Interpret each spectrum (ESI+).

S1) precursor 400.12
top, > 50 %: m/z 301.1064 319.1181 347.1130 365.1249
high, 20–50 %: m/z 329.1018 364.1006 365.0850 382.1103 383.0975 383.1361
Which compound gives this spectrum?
No confident match or formula. Elutes at 173 s.

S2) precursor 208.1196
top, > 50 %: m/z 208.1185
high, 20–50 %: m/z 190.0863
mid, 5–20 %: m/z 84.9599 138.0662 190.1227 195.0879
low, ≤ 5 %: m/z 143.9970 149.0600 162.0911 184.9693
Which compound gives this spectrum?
Fragments with one fitting formula: 138.0662 C6H8N3O+. Elutes at 174 s.

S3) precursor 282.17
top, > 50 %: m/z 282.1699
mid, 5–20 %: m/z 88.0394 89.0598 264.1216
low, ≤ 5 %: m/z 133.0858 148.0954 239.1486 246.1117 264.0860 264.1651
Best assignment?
Fragments with one fitting formula: 133.0858 C6H13O3+, 89.0598 C4H9O2+, 88.0394 C3H6NO2+. Often a marker: 133.0858 (polyethylene glycol unit), 89.0598 (polyethylene glycol unit); isomers are possible. Elutes at 175 s.

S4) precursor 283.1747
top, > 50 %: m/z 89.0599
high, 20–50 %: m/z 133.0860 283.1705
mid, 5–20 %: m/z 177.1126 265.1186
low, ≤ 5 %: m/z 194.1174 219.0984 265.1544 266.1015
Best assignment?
Fragments with one fitting formula: 133.0860 C6H13O3+, 89.0599 C4H9O2+. Often a marker: 133.0860 (polyethylene glycol unit), 89.0599 (polyethylene glycol unit); isomers are possible. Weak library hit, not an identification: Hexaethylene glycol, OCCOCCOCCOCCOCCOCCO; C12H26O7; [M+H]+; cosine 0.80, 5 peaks. Elutes at 176 s.

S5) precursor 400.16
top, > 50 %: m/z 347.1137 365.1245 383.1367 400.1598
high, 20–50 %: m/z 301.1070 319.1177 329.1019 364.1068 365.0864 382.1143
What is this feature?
Not annotated. Elutes at 177 s.

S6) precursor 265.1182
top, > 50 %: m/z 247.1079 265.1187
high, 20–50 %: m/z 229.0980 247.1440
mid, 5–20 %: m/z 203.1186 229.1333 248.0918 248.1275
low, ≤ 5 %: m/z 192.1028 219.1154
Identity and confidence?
Unknown. Elutes at 178 s.

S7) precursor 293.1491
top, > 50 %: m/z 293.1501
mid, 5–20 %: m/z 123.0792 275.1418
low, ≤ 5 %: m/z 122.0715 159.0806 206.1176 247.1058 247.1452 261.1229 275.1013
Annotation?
Fragments with one fitting formula: 122.0715 C6H8N3+. Elutes at 178 s.

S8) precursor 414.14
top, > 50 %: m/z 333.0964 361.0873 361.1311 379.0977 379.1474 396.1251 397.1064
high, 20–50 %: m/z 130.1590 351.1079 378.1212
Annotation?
Fragments with one fitting formula: 130.1590 C8H20N+. Elutes at 179 s.

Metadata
Source given for the study: environmental samples
Mass spectrometer: Q Exactive
Extract: PPL solid phase extraction
Setting: coral reef
Material: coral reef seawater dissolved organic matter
Dataset: Coral Reef DOM - HRAMP
Keywords: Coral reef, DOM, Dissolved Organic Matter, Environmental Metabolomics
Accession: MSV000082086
